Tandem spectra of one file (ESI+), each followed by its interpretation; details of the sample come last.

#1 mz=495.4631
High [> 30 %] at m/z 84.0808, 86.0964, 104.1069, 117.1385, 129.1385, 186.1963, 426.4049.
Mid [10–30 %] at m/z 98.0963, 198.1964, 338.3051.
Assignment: Small ions: 129.1385 C7H17N2+, 117.1385 C6H17N2+, 104.1069 C5H14NO+, 98.0963 C6H12N+, 86.0964 C5H12N+, 84.0808 C5H10N+. Commonly read as 104.1069 (choline), 84.0808 (lysine or pipecolate immonium), though other structures fit. Formula candidates: C29H59N4O2+ (91% of fragment height). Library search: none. Elutes at 235 s.

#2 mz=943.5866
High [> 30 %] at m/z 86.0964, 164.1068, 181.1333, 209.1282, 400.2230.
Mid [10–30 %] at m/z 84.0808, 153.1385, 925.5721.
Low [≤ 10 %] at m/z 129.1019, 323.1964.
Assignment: Precursor loses H2O to 925.5721. Small ions: 153.1385 C9H17N2+, 86.0964 C5H12N+, 84.0808 C5H10N+. Commonly read as 86.0964 (leucine or isoleucine immonium), though other structures fit. No confident formula. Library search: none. Elutes at 237 s.

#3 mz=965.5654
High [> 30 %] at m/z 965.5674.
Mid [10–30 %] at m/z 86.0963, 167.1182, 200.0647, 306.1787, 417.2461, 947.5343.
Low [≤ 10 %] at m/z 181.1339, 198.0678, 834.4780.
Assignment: Small ions: 167.1182 C9H15N2O+, 86.0963 C5H12N+. Commonly read as 86.0963 (leucine or isoleucine immonium), though other structures fit. No confident formula. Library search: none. Elutes at 237 s.

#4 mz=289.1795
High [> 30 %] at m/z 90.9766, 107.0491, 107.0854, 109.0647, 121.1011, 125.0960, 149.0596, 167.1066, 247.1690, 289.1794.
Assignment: Ion C18H25O3+, likely [M+H]+ of C18H24O3; structure open. Elutes at 237 s.
Peak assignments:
- 107.0491: C7H7O+ (loss of C11H18O2)
- 107.0854: C8H11+ (loss of C10H14O3)
- 109.0647: C7H9O+ (loss of C11H16O2)
- 121.1011: C9H13+ (loss of C9H12O3)
- 125.0960: C8H13O+ (loss of C10H12O2)
- 149.0596: C9H9O2+ (loss of C9H16O)
- 167.1066: C10H15O2+ (loss of C8H10O)
- 247.1690: C16H23O2+ (loss of C2H2O)
- 289.1794: C18H25O3+ precursor

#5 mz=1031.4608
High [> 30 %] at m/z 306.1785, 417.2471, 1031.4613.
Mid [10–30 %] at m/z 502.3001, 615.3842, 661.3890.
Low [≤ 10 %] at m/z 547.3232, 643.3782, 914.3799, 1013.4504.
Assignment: Precursor loses H2O to 1013.4504. No confident formula. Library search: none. Elutes at 238 s.

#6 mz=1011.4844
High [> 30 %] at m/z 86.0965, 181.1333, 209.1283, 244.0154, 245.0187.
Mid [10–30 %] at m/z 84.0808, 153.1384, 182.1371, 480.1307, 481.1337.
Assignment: Small ions: 153.1384 C9H17N2+, 86.0965 C5H12N+, 84.0808 C5H10N+. Commonly read as 86.0965 (leucine or isoleucine immonium), 84.0808 (lysine or pipecolate immonium), though other structures fit. No confident formula. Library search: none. Elutes at 238 s.

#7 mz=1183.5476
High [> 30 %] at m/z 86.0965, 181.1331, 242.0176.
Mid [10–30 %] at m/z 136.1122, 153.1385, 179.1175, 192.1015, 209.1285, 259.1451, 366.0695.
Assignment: Small ions: 153.1385 C9H17N2+, 136.1122 C9H14N+, 86.0965 C5H12N+. Commonly read as 86.0965 (leucine or isoleucine immonium), though other structures fit. No confident formula. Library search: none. Elutes at 238 s.

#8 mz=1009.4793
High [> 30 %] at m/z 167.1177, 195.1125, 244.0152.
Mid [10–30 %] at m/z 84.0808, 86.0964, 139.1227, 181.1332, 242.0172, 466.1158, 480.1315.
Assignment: Small ions: 139.1227 C8H15N2+, 86.0964 C5H12N+, 84.0808 C5H10N+. Commonly read as 86.0964 (leucine or isoleucine immonium), 84.0808 (lysine or pipecolate immonium), though other structures fit. No confident formula. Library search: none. Elutes at 239 s.

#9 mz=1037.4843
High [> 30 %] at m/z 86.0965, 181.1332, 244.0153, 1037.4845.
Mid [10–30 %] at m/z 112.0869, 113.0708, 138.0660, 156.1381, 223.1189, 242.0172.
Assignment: Small ions: 113.0708 C5H9N2O+, 86.0965 C5H12N+. Commonly read as 86.0965 (leucine or isoleucine immonium), though other structures fit. No confident formula. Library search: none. Elutes at 240 s.

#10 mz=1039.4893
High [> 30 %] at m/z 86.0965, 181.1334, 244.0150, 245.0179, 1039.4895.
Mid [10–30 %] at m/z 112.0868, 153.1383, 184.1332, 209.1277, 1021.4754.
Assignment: Precursor loses H2O to 1021.4754. Small ions: 153.1383 C9H17N2+, 86.0965 C5H12N+. Commonly read as 86.0965 (leucine or isoleucine immonium), though other structures fit. No confident formula. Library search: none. Elutes at 240 s.

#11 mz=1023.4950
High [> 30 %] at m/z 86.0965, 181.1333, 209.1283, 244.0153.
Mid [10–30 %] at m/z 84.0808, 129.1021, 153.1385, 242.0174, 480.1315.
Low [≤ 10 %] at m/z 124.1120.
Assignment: Small ions: 153.1385 C9H17N2+, 124.1120 C8H14N+, 86.0965 C5H12N+, 84.0808 C5H10N+. Commonly read as 86.0965 (leucine or isoleucine immonium), 84.0808 (lysine or pipecolate immonium), though other structures fit. No confident formula. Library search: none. Elutes at 242 s.

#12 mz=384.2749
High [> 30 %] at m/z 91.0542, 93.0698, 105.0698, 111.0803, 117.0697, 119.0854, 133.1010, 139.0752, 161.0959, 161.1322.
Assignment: A weak lead: FA 20:4;O3 methyl ester, C21H34O5, [M+NH4]+. Elutes at 245 s.
Peak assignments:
- 91.0542: C7H7+
- 93.0698: C7H9+
- 105.0698: C8H9+
- 111.0803: C7H11O+
- 117.0697: C9H9+
- 119.0854: C9H11+
- 133.1010: C10H13+
- 139.0752: C8H11O2+
- 161.0959: C11H13O+
- 161.1322: C12H17+

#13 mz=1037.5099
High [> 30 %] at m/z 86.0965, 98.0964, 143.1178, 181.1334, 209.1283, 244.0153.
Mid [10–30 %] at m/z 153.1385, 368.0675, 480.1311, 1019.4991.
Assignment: Precursor loses H2O to 1019.4991. Small ions: 153.1385 C9H17N2+, 98.0964 C6H12N+, 86.0965 C5H12N+. Commonly read as 86.0965 (leucine or isoleucine immonium), though other structures fit. No confident formula. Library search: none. Elutes at 246 s.

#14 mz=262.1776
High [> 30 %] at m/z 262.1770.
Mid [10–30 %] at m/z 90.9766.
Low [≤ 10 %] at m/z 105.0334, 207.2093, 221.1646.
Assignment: Composition C14H25NNaO2+; not identified further. Another ion of the same compound would help confirm this. Elutes at 248 s.

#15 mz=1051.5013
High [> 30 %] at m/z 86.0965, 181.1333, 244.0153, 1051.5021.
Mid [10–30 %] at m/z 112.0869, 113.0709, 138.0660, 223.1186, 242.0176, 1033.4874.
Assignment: Precursor loses H2O to 1033.4874. Small ions: 113.0709 C5H9N2O+, 86.0965 C5H12N+. Commonly read as 86.0965 (leucine or isoleucine immonium), though other structures fit. No confident formula. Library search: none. Elutes at 249 s.

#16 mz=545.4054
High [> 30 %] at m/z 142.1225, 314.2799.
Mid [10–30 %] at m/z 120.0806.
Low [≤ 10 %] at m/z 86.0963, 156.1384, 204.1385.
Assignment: Ion formula probably C31H53N4O4+. Elutes at 249 s.
Structure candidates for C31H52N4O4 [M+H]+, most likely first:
- 13% CC1CN(C(C)CO)C(=O)Cc2cc(NC(=O)CCCCN(C)C)ccc2OC1CN(C)CC1CCCCC1 (in silico)
- 87% something else
Peak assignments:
- 86.0963: C5H12N+
- 120.0806: C8H10N+
- 142.1225: C8H16NO+
- 156.1384: C9H18NO+
- 314.2799: C17H36N3O2+

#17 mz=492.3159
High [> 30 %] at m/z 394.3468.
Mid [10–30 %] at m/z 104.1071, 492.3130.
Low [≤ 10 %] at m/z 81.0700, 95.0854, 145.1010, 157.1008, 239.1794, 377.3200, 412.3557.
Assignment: Ion formula probably C28H46NO4S+. Elutes at 250 s.
Peak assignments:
- 81.0700: C6H9+
- 95.0854: C7H11+
- 104.1071: C5H14NO+
- 157.1008: C12H13+
- 394.3468: C28H44N+ (loss of H2O4S)
- 412.3557: C28H46NO+ (loss of SO3)
- 492.3130: C28H46NO4S+ precursor

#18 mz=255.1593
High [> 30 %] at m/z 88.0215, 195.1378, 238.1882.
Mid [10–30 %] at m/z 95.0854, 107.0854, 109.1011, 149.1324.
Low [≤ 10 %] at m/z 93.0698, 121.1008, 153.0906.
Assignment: Ion formula probably C14H23O4+. Elutes at 251 s.
Peak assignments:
- 93.0698: C7H9+ (loss of C7H14O4)
- 95.0854: C7H11+ (loss of C7H12O4)
- 107.0854: C8H11+ (loss of C6H12O4)
- 109.1011: C8H13+ (loss of C6H10O4)
- 121.1008: C9H13+ (loss of C5H10O4)
- 149.1324: C11H17+ (loss of C3H6O4)
- 153.0906: C9H13O2+ (loss of C5H10O2)
- 195.1378: C12H19O2+ (loss of C2H4O2)

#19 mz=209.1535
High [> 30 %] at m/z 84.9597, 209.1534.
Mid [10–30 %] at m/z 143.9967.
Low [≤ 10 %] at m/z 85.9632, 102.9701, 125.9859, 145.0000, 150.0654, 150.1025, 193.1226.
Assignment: Ion formula probably C13H21O2+. This spectrum alone may not be enough to confirm it. Elutes at 252 s.

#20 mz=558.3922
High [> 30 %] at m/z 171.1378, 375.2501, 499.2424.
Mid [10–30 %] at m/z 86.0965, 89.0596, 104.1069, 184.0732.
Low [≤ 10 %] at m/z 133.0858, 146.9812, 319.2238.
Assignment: Small ions: 104.1069 C5H14NO+, 89.0596 C4H9O2+, 86.0965 C5H12N+. Commonly read as 104.1069 (choline), though other structures fit. No confident formula. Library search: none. Elutes at 253 s.

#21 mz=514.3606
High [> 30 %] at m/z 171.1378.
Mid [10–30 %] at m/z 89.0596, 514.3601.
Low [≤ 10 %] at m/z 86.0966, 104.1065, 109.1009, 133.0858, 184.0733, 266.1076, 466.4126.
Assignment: Tentatively CCCCCCCC(=O)OCCOCCOCCOCCOCCOCCOCCOCCO (C24H48O10, [M+NH4]+). Elutes at 253 s.
Structure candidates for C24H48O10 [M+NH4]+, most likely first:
- 68% CCCCCCCC(=O)OCCOCCOCCOCCOCCOCCOCCOCCO
- 32% something else
Peak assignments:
- 89.0596: C4H9O2+
- 109.1009: C8H13+
- 133.0858: C6H13O3+
- 171.1378: C10H19O2+
- 514.3601: C24H52NO10+ precursor

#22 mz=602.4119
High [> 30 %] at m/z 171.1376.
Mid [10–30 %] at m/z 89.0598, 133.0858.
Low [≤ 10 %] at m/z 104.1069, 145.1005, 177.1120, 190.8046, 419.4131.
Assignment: Small ions: 104.1069 C5H14NO+, 89.0598 C4H9O2+. Commonly read as 89.0598 (polyethylene glycol unit), though other structures fit. No confident formula. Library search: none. Elutes at 253 s.

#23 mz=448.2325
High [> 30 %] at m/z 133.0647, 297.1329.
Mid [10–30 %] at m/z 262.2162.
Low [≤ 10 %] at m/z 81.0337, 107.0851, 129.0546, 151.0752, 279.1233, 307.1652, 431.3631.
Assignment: Ion C24H34NO7+, likely [M+NH4]+ of C24H30O7; structure open. Class: Benzene and substituted derivatives. Elutes at 254 s.
Peak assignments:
- 81.0337: C5H5O+
- 133.0647: C9H9O+
- 151.0752: C9H11O2+
- 262.2162: C17H28NO+ (loss of C7H6O6)
- 279.1233: C15H19O5+ (loss of C9H15NO2)
- 297.1329: C15H21O6+ (loss of C9H13NO)

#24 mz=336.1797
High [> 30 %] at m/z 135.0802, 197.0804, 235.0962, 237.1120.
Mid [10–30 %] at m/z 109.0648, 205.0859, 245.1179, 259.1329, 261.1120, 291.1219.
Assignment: Ion C18H26NO5+, likely [M+NH4]+ of C18H22O5; structure open. Elutes at 254 s.
Structure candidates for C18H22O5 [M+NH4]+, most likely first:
- 11% COc1c(O)c(C)c2c(c1OC)OC(C)(CC=CC(C)=O)C=C2 (in silico)
- 89% something else
Peak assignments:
- 109.0648: C7H9O+
- 135.0802: C9H11O+
- 197.0804: C10H13O4+ (loss of C8H13NO)
- 205.0859: C12H13O3+ (loss of C6H13NO2)
- 235.0962: C13H15O4+ (loss of C5H11NO)
- 237.1120: C13H17O4+ (loss of C5H9NO)
- 245.1179: C15H17O3+ (loss of C3H9NO2)
- 259.1329: C16H19O3+ (loss of C2H7NO2)
- 261.1120: C15H17O4+ (loss of C3H9NO)
- 291.1219: C16H19O5+ (loss of C2H7N)

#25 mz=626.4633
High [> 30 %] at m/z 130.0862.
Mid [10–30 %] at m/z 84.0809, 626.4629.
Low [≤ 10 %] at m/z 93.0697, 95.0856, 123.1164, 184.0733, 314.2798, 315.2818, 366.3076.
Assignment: Formula candidates: C35H64NO8+ (78% of fragment height). If C35H64NO8+: main product ions: 130.0862 C6H12NO2+, 123.1164 C9H15+, 95.0856 C7H11+, 84.0809 C5H10N+. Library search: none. Elutes at 256 s.

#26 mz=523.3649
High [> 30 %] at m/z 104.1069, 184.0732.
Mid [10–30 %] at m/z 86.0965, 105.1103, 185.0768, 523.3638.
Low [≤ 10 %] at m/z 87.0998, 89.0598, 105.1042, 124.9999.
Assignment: Small ions: 104.1069 C5H14NO+, 86.0965 C5H12N+. Commonly read as 104.1069 (choline), though other structures fit. No confident formula. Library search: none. Elutes at 256 s.

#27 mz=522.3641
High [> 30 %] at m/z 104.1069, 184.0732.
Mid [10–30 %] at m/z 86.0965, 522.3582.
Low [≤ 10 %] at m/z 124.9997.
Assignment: Small ions: 104.1069 C5H14NO+, 86.0965 C5H12N+. Commonly read as 104.1069 (choline), though other structures fit. No confident formula. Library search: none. Elutes at 256 s.

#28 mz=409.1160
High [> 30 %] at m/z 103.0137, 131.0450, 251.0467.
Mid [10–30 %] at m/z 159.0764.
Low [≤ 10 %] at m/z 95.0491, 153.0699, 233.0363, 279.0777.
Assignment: Small ions: 159.0764 C6H11N2O3+. Formula candidates: C19H22ClN2O6+ (100% of fragment height). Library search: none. Elutes at 258 s.

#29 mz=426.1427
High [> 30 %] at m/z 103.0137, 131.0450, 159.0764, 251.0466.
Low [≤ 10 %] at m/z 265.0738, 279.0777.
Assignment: Small ions: 159.0764 C6H11N2O3+. Formula candidates: C19H25ClN3O6+ (100% of fragment height); C23H21N3NaO4+ (100% of fragment height). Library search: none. Elutes at 258 s.

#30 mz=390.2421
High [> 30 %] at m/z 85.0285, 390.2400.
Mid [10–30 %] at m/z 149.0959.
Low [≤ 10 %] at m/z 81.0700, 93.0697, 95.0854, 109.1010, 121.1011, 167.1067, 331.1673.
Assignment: Formula candidates: C26H32NO2+ (93% of fragment height); C18H36N3O4S+ (100% of fragment height). If C26H32NO2+: main product ions: 331.1673 C23H23O2+, 167.1067 C10H15O2+, 149.0959 C10H13O+, 121.1011 C9H13+, 109.1010 C8H13+, 95.0854 C7H11+, 93.0697 C7H9+, 85.0285 C4H5O2+, 81.0700 C6H9+. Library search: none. Elutes at 260 s.

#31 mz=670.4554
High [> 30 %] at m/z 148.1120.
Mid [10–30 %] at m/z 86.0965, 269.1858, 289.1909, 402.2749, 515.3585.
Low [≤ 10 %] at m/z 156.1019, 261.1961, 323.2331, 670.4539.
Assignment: Ion C37H60N5O6+, likely [M+H]+ of C37H59N5O6; structure open. Elutes at 261 s.
Peak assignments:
- 86.0965: C5H12N+
- 148.1120: C10H14N+
- 261.1961: C16H25N2O+
- 269.1858: C14H25N2O3+
- 289.1909: C17H25N2O2+
- 402.2749: C23H36N3O3+
- 515.3585: C29H47N4O4+ (loss of C8H13NO2)
- 670.4539: C37H60N5O6+ precursor

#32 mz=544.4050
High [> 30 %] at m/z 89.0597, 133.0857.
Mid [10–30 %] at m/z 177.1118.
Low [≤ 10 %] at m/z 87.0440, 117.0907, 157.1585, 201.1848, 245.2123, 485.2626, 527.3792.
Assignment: Tentatively CCCCCCCCOCCOCCOCCOCCOCCOCCOCCOCCOCCO (C26H54O10, [M+NH4]+). Class: Organooxygen compounds. Elutes at 263 s.
Structure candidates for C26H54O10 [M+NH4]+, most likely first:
- 65% CCCCCCCCOCCOCCOCCOCCOCCOCCOCCOCCOCCO
- 4% CCCCC(CC)COCCOCCOCCOCCOCCOCCOCCOCCOCCO
- 31% something else
Peak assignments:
- 87.0440: C4H7O2+
- 89.0597: C4H9O2+
- 117.0907: C6H13O2+
- 133.0857: C6H13O3+
- 157.1585: C10H21O+
- 177.1118: C8H17O4+
- 201.1848: C12H25O2+
- 245.2123: C14H29O3+
- 527.3792: C26H55O10+ (loss of NH3)

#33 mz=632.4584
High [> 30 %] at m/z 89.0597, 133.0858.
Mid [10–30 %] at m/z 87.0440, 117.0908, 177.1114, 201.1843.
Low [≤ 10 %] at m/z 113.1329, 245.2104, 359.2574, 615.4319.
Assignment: Tentatively CCCCCCCCOCCOCCOCCOCCOCCOCCOCCOCCOCCOCCOCCO (C30H62O12, [M+NH4]+). Class: Organooxygen compounds. Elutes at 264 s.
Structure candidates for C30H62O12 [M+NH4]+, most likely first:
- 60% CCCCCCCCOCCOCCOCCOCCOCCOCCOCCOCCOCCOCCOCCO
- 40% something else
Peak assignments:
- 87.0440: C4H7O2+
- 89.0597: C4H9O2+
- 113.1329: C8H17+
- 117.0908: C6H13O2+
- 133.0858: C6H13O3+
- 177.1114: C8H17O4+
- 201.1843: C12H25O2+
- 245.2104: C14H29O3+
- 615.4319: C30H63O12+ (loss of NH3)

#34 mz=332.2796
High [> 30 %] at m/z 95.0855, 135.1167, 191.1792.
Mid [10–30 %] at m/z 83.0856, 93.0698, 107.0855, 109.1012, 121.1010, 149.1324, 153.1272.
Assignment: Ion C18H38NO4+, likely [M+NH4]+ of C18H34O4; structure open. Elutes at 265 s.
Structure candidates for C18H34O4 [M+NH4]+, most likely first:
- 29% CC(C)CC(C)(C#CC(C)(CC(C)C)OCCO)OCCO
- 71% something else
Peak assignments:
- 83.0856: C6H11+
- 93.0698: C7H9+
- 95.0855: C7H11+
- 107.0855: C8H11+
- 109.1012: C8H13+
- 121.1010: C9H13+
- 135.1167: C10H15+ (loss of C8H23NO4)
- 149.1324: C11H17+ (loss of C7H21NO4)
- 153.1272: C10H17O+ (loss of C8H21NO3)

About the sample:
Source: Tunicata
Acquired on: Q Exactive
Preparation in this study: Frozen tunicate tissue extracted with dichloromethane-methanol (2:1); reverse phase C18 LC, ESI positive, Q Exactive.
This injection: material: tunicate tissue; extract: dichloromethane-methanol (2:1); method: C18 reverse phase, ESI positive, Q Exactive
Data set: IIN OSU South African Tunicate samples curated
